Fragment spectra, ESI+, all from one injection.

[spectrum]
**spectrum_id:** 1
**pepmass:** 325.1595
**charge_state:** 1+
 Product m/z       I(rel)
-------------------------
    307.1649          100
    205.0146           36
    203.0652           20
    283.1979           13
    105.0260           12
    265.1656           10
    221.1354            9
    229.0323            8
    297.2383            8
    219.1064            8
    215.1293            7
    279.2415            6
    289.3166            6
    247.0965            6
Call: Composition C24H21O+; not identified further. A better scan would help confirm this. Some main peaks are unassigned, so the spectrum may be mixed. Observed at 12.5 min.

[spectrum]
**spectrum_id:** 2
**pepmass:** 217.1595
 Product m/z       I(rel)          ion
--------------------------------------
    217.1591          100  precursor
    155.0705           10
    175.1121            8 C12H15O+ (C3H6 lost)
    161.0963            8 C11H13O+ (C4H8 lost)
    173.0811            8
    189.1640            5 C14H21+ (CO lost)
    147.0808            3 C10H11O+ (C5H10 lost)
    133.1014            3 C10H13+ (C5H8O lost)
    199.1488            3 C15H19+ (H2O lost)
    111.0446            2
    189.1278            2 C13H17O+ (C2H4 lost)
    189.0927            2
    119.0860            2 C9H11+ (C6H10O lost)
    175.1485            2 C13H19+ (C2H2O lost)
Call: Composition C15H21O+; not identified further. Estimated probability 0.97. Observed at 12.9 min.

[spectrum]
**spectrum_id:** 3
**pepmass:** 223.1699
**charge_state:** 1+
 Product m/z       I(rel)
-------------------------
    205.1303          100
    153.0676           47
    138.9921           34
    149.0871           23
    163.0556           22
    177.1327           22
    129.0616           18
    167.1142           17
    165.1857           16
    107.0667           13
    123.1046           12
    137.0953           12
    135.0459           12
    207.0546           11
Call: Tentative composition C14H23O2+. A better scan would help confirm this. Some main peaks are unassigned, so the spectrum may be mixed. Observed at 12.4 min.

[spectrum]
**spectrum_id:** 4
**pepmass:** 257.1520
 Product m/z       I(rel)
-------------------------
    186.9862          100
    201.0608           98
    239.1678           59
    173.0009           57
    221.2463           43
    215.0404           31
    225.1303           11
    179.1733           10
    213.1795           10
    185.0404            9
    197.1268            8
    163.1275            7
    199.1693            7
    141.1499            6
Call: Tentative composition C15H22NaO2+. This ion alone may not settle the call. Some main peaks are unassigned, so the spectrum may be mixed. Observed at 11.9 min.

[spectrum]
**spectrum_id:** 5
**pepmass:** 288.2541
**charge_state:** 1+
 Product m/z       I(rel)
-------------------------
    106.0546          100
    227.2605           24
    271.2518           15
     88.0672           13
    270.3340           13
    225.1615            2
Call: Tentative composition C16H34NO3+. Some main peaks are unassigned, so the spectrum may be mixed. Observed at 12.2 min.

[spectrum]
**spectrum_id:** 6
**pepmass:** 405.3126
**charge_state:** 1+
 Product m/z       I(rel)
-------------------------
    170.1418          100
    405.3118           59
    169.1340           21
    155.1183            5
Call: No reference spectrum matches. Formula candidates: C24H41N2O3+, score 0.81. The first would be C24H40N2O3 as [M+H]+. Under C24H41N2O3+: peaks explained: 169.1340 C9H17N2O+, 155.1183 C8H15N2O+. Observed at 13.3 min.

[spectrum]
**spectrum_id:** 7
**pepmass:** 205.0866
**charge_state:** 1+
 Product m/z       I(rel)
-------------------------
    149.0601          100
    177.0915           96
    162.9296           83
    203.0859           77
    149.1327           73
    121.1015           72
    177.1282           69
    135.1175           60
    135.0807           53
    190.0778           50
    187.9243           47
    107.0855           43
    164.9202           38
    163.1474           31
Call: Tentative composition C12H13O3+. This spectrum alone may not be enough to confirm it. Observed at 13.2 min.

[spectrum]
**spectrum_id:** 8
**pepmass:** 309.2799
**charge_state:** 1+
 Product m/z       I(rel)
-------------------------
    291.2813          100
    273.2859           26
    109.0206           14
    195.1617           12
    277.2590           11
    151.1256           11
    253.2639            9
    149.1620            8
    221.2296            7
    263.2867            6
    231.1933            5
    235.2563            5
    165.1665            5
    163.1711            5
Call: Tentative composition C20H37O2+. A better scan would help confirm this. Some main peaks are unassigned, so the spectrum may be mixed. Observed at 12.7 min.

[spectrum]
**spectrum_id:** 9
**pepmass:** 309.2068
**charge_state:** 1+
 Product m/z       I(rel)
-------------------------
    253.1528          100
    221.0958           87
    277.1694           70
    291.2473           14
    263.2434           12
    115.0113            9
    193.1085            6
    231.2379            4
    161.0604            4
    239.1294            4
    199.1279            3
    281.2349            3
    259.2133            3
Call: Composition C18H29O4+; not identified further. A better scan would help confirm this. Some main peaks are unassigned, so the spectrum may be mixed. Observed at 11.5 min.

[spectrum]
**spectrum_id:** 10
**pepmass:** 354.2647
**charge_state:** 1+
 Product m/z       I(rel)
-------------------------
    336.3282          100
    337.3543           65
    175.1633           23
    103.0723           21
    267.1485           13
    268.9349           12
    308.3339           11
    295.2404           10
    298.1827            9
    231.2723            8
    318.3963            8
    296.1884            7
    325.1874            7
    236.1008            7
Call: Tentative composition C20H36NO4+. Some main peaks are unassigned, so the spectrum may be mixed. Observed at 11.4 min.

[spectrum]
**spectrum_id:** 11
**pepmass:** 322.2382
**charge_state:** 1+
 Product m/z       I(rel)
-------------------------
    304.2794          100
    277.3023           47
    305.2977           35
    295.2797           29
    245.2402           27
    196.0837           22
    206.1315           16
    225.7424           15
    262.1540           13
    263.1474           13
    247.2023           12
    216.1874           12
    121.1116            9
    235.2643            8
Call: Tentative composition C19H32NO3+. Some main peaks are unassigned, so the spectrum may be mixed. Observed at 12.0 min.

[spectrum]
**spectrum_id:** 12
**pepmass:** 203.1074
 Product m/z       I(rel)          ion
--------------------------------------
    203.1071          100  precursor
    161.0965           16 C11H13O+ (C2H2O lost)
    142.1593            8
    175.1120            7 C12H15O+ (CO lost)
    128.9538            3
    175.0759            3 C11H11O2+ (C2H4 lost)
    143.1628            2
    185.0964            2 C13H13O+ (H2O lost)
    135.0811            1 C9H11O+ (C4H4O lost)
    147.0807            1 C10H11O+ (C3H4O lost)
    133.0650            1 C9H9O+ (C4H6O lost)
    147.1180            1 C11H15+ (C2O2 lost)
    133.1020            1
    161.1322            1
Call: Tentative composition C13H15O2+. Estimated probability 0.86. Observed at 11.9 min.

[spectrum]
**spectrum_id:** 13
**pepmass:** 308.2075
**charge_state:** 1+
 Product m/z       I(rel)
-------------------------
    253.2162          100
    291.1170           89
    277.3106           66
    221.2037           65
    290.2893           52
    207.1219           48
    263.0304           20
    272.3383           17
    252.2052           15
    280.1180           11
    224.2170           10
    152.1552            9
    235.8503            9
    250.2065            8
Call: Tentative composition C14H30NO6+. This ion alone may not settle the call. Some main peaks are unassigned, so the spectrum may be mixed. Observed at 11.5 min.

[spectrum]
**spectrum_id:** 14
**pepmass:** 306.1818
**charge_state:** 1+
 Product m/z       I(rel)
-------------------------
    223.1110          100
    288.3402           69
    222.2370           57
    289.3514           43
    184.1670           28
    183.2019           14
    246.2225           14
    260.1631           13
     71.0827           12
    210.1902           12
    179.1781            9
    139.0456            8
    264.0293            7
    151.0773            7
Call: Tentative composition C16H24N3O3+. A better scan would help confirm this. Some main peaks are unassigned, so the spectrum may be mixed. Observed at 13.4 min.

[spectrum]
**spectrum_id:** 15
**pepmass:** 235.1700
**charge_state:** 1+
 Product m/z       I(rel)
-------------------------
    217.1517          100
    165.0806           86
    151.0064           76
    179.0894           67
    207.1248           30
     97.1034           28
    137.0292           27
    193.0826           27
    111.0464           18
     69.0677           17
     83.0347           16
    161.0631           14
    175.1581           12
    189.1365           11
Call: Composition C15H23O2+; not identified further. A better scan would help confirm this. Some main peaks are unassigned, so the spectrum may be mixed. Observed at 13.1 min.

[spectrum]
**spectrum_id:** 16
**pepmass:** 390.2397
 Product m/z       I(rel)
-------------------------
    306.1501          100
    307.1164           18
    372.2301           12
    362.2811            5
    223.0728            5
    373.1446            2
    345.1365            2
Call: Composition C21H32N3O4+; not identified further. A better scan would help confirm this. Some main peaks are unassigned, so the spectrum may be mixed. Observed at 11.6 min.

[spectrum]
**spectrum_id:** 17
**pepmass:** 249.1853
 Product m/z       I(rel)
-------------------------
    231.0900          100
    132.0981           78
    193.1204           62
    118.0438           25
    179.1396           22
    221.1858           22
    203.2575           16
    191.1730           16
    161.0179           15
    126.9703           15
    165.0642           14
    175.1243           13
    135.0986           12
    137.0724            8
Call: Composition C16H25O2+; not identified further. A better scan would help confirm this. Some main peaks are unassigned, so the spectrum may be mixed. Observed at 12.1 min.

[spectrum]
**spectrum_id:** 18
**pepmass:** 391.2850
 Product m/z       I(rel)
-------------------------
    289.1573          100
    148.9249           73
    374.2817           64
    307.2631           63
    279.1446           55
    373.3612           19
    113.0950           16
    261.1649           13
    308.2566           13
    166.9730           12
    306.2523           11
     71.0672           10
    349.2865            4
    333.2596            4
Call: Tentative composition C24H39O4+. Some main peaks are unassigned, so the spectrum may be mixed. Observed at 11.6 min.

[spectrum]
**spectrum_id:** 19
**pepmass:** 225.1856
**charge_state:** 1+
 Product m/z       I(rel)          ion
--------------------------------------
    225.1854          100  precursor
    105.0335           36
    166.9577           26
    123.1170           15     C9H15+
    109.1013           13     C8H13+
    179.1799           11 C13H23+ (CH2O2 lost)
    127.0755            9 C7H11O2+ (C7H14 lost)
     95.0854            7     C7H11+
    137.1329            6 C10H17+ (C4H8O2 lost)
    207.1747            5 C14H23O+ (H2O lost)
    147.0444            5
    123.0807            5    C8H11O+
     97.1011            4     C7H13+
    141.0912            4 C8H13O2+ (C6H12 lost)
Call: Likely formula C14H24O2 ([M+H]+, ion C14H25O2+). Estimated probability 0.96. Observed at 12.9 min.

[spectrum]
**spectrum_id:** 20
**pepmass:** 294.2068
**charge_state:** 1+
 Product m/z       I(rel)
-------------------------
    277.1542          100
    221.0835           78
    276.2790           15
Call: Tentative composition C17H28NO3+. A better scan would help confirm this. Some main peaks are unassigned, so the spectrum may be mixed. Observed at 11.3 min.

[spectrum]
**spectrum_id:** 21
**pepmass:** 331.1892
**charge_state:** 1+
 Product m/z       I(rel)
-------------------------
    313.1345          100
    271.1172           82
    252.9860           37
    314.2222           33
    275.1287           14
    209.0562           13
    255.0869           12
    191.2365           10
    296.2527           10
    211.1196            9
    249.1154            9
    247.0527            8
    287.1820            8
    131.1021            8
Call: Tentative composition C18H28NaO4+. A better scan would help confirm this. Some main peaks are unassigned, so the spectrum may be mixed. Observed at 11.4 min.

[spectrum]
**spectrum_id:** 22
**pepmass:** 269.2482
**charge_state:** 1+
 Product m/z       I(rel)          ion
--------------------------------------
    109.1013          100     C8H13+
    123.1171           95     C9H15+
    137.1329           64    C10H17+
    191.1800           61 C14H23+ (C3H10O2 lost)
    149.1329           43
    147.0808           42
    233.2269           38 C17H29+ (2 H2O lost)
    127.1120           37    C8H15O+
    163.1485           36
    269.2477           33  precursor
    229.9243           30
    111.1169           27     C8H15+
    151.1484           26    C11H19+
     95.0854           26     C7H11+
Call: Likely formula C17H32O2 ([M+H]+, ion C17H33O2+). Estimated probability 0.85. Observed at 12.8 min.

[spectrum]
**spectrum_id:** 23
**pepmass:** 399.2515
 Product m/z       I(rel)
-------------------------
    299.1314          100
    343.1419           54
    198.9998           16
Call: Composition C18H40O7P+; not identified further. A better scan would help confirm this. Some main peaks are unassigned, so the spectrum may be mixed. Observed at 11.6 min.

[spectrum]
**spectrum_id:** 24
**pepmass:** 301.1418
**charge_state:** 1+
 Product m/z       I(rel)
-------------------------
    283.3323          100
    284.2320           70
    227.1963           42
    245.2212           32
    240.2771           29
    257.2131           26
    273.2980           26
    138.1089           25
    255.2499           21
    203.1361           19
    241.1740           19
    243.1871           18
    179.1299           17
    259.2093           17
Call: Tentative composition C16H22NaO4+. A better scan would help confirm this. Some main peaks are unassigned, so the spectrum may be mixed. Observed at 13.3 min.

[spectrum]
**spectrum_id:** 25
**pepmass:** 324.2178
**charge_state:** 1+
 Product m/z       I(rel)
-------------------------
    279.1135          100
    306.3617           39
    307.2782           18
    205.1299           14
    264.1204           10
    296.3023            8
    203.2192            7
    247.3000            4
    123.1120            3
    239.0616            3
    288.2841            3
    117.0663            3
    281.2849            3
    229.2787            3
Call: Tentative composition C18H30NO4+. A better scan would help confirm this. Some main peaks are unassigned, so the spectrum may be mixed. Observed at 13.5 min.

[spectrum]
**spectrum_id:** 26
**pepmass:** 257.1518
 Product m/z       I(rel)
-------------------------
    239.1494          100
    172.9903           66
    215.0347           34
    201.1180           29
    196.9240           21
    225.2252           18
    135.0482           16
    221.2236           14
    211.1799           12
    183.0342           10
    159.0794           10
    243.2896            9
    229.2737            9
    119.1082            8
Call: Composition C15H22NaO2+; not identified further. This ion alone may not settle the call. Some main peaks are unassigned, so the spectrum may be mixed. Observed at 12.9 min.

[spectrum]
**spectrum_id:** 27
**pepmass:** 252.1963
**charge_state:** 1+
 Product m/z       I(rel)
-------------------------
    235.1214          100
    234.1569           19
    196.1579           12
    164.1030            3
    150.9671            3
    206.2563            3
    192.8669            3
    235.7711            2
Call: Tentative composition C15H26NO2+. Some main peaks are unassigned, so the spectrum may be mixed. Observed at 11.6 min.

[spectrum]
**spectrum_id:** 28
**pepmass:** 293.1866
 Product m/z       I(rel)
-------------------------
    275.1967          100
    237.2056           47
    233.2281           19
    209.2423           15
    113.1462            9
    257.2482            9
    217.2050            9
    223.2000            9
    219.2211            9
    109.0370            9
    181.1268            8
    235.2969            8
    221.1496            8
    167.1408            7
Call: Tentative composition C16H25N2O3+. Some main peaks are unassigned, so the spectrum may be mixed. Observed at 11.8 min.

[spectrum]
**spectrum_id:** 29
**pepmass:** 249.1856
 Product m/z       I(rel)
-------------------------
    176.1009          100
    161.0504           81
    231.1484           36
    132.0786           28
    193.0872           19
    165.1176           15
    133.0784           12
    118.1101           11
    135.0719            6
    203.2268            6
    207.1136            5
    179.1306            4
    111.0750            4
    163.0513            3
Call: Composition C16H25O2+; not identified further. A better scan would help confirm this. Some main peaks are unassigned, so the spectrum may be mixed. Observed at 13.2 min.

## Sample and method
Organism: Homo sapiens
Acquired on: LTQ Orbitrap Velos
Preparation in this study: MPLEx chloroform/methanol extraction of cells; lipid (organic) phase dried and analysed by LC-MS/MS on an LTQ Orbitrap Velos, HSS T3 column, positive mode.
Time: 48 h
Treatment: mock infection (no virus)
Material: primary lung fibroblasts
Method: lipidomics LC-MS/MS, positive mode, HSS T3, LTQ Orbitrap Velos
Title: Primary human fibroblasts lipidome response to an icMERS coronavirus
